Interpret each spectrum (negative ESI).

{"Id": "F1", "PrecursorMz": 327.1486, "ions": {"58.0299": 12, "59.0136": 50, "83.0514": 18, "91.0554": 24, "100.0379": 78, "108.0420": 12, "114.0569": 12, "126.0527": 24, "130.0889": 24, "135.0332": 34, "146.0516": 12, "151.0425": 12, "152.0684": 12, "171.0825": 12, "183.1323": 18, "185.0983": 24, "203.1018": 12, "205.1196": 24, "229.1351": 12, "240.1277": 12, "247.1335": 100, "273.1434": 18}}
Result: Low-mass fragments fit 59.0136 C2H3O2-, 58.0299 C2H4NO-. No formula scored well. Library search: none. Elutes at 3.6 min.

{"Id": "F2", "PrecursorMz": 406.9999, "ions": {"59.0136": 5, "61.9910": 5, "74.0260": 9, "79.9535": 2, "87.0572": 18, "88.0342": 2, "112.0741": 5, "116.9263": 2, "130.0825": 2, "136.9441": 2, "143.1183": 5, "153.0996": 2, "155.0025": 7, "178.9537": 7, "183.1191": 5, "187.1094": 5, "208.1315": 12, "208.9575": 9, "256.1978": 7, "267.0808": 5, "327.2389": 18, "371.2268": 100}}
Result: Low-mass fragments fit 87.0572 C3H7N2O-, 74.0260 C2H4NO2-. No formula scored well. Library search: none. The spectrum may be mixed. Elutes at 3.6 min.

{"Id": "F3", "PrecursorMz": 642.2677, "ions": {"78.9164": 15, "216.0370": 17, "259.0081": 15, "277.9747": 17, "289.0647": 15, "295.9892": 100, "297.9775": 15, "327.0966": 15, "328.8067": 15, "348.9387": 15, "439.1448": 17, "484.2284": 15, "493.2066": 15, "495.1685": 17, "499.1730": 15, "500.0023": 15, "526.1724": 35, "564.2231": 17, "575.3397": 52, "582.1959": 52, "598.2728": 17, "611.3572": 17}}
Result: Losses from the precursor: C6H6 to 564.2231. No formula scored well. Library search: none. Elutes at 3.6 min.

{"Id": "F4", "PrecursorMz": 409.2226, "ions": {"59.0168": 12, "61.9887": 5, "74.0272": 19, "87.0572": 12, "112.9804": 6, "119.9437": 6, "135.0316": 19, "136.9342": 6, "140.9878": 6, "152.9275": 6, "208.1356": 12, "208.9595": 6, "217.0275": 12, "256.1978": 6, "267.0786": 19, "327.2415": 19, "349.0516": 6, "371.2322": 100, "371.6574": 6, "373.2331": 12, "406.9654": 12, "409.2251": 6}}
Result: Low-mass fragments fit 87.0572 C3H7N2O-. No formula scored well. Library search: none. Elutes at 3.6 min.

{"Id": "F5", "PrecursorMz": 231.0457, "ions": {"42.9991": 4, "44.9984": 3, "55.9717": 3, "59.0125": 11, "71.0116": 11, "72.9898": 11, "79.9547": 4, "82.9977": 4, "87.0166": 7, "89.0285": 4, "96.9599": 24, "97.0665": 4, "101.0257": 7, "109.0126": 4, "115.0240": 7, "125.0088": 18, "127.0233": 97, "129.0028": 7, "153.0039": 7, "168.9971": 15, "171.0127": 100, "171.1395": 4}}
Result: Ranked ion formulas (unconfirmed): C8H11N2O4S- (score 0.12, explains 77%). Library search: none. Elutes at 3.6 min.

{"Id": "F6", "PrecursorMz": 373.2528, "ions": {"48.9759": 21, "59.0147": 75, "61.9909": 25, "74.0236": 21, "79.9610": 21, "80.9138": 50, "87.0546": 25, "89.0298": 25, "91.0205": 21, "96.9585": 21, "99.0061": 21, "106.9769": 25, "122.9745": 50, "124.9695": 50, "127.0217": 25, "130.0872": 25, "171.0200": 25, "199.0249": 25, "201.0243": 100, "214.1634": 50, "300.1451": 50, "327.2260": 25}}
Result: Low-mass fragments fit 59.0147 C2H3O2-. No formula scored well. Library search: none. Elutes at 3.6 min.

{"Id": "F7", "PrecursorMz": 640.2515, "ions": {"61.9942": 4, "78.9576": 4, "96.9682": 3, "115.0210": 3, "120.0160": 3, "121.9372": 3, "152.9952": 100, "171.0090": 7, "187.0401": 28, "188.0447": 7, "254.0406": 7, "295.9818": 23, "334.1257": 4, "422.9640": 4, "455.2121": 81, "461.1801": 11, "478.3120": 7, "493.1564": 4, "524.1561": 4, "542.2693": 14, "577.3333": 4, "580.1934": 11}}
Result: Ranked ion formulas (unconfirmed): C25H42N3O16- (score 0.08, explains 79%). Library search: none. Elutes at 3.6 min.

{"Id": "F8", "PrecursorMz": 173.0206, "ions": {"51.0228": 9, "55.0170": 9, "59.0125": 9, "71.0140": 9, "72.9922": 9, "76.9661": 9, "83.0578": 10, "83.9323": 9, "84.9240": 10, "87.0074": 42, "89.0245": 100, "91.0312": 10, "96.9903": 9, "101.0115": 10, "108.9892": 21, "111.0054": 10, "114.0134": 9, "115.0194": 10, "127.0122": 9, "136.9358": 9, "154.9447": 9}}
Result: Low-mass fragments fit 89.0245 C3H5O3-, 72.9922 C2HO3-, 71.0140 C3H3O2-. Often a marker: 89.0245 (lactate); isomers are possible. No formula scored well. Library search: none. Elutes at 3.6 min.

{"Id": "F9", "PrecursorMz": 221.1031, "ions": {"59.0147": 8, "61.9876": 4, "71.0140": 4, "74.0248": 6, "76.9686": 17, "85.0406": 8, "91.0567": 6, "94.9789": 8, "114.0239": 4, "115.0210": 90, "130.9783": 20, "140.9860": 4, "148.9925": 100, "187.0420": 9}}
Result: Low-mass fragments fit 91.0567 C7H7-, 85.0406 C3H5N2O-, 74.0248 C2H4NO2-, 59.0147 C2H3O2-. No formula scored well. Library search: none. Elutes at 3.6 min.

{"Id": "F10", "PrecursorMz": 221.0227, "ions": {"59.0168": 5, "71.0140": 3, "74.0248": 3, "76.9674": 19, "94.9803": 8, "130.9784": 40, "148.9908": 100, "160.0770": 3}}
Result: Ranked ion formulas (unconfirmed): C9H6ClN4O- (score 0.29, explains 53%). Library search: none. Elutes at 3.6 min.

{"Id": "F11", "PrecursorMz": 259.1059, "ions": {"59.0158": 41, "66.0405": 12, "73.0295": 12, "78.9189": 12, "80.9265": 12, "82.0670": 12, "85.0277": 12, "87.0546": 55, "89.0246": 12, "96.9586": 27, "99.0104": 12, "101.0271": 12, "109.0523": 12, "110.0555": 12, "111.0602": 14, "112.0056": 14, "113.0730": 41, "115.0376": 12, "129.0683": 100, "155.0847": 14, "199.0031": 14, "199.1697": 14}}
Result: Low-mass fragments fit 113.0730 C5H9N2O-, 112.0056 C4H2NO3-, 99.0104 C4H3O3-, 89.0246 C3H5O3-, 82.0670 C5H8N-, 73.0295 C3H5O2-, 59.0158 C2H3O2-. No formula scored well. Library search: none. Elutes at 3.6 min.

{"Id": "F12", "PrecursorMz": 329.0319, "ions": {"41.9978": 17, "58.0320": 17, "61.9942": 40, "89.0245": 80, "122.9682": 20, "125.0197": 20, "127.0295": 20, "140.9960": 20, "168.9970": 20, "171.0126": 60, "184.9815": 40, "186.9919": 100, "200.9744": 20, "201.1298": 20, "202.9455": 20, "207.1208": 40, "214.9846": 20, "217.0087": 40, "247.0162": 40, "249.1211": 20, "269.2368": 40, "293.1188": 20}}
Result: Low-mass fragments fit 89.0245 C3H5O3-. Often a marker: 89.0245 (lactate); isomers are possible. No formula scored well. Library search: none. Elutes at 3.7 min.

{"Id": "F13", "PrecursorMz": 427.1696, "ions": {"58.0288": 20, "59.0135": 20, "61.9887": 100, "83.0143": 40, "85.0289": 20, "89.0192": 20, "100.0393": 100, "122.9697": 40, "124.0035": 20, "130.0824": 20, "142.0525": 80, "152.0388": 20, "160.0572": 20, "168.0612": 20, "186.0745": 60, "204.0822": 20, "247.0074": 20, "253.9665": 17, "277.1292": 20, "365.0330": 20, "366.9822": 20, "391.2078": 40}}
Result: Low-mass fragments fit 59.0135 C2H3O2-, 58.0288 C2H4NO-. No formula scored well. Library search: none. Elutes at 3.7 min.

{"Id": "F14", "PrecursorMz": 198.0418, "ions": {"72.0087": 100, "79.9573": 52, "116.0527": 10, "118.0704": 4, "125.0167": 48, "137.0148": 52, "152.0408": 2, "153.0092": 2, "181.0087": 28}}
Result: Low-mass fragments fit 72.0087 C2H2NO2-. Ranked ion formulas (unconfirmed): C5H12NO5S- (score 0.41, explains 66%). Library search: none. Elutes at 3.7 min.

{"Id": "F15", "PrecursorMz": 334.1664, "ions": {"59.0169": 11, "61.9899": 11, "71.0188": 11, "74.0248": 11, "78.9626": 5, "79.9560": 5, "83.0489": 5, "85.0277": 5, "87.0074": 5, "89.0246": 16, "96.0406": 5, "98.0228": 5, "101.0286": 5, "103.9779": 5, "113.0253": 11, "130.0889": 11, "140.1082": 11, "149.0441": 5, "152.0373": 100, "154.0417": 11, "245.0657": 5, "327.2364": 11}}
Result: Low-mass fragments fit 89.0246 C3H5O3-, 74.0248 C2H4NO2-. Often a marker: 89.0246 (lactate); isomers are possible. No formula scored well. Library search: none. Elutes at 3.7 min.

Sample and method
Species: Haliotis discus hannai
Instrument: ABI Sciex 5600 TripleTOF
Method: negative ion mode, HILIC
Acclimation: 30 °C for 62 days
Treatment: 31 °C acute heat for 3 hours
Material: hepatopancreas
Sample metadata: chromatography: HILIC; Acquity UPLC BEH Amide (100 x 2.1mm, 1.7µm); heat exposure: group H exposure to 31°C for 3hours
Study: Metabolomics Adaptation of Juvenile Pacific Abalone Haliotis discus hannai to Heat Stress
